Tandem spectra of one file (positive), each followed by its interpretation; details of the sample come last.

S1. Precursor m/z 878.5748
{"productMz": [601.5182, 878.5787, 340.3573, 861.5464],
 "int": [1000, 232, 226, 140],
 "annotation": ["C39H69O4+", "precursor", "C22H46NO+", "C45H82O13P+ loss of NH3"]}
Call: Best ion formula, uncertain: C45H85NO13P+. Class: Glycerophospholipids. Estimated probability 0.83. Eluted at 5.4 min.

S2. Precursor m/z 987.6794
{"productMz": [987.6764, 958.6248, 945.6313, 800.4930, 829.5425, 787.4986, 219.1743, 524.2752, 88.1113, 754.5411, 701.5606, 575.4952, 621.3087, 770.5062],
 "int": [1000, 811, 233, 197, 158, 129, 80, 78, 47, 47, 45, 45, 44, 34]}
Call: Precursor loses C3H6 to 945.6313. Fragments with one fitting formula: 88.1113 C5H14N+. Eluted at 5.5 min.

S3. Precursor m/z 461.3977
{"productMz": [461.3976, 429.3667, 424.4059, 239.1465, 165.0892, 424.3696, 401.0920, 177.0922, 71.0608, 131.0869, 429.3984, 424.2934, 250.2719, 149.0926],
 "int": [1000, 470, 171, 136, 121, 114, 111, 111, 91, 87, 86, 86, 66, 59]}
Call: Composition C30H53O3+; not identified further. This scan alone may not settle the call. Eluted at 5.5 min.

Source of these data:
Source: Mus musculus
Material: plasma
Treatment: maternal Mediterranean diet plus BPA
Time: 10 months
Dataset: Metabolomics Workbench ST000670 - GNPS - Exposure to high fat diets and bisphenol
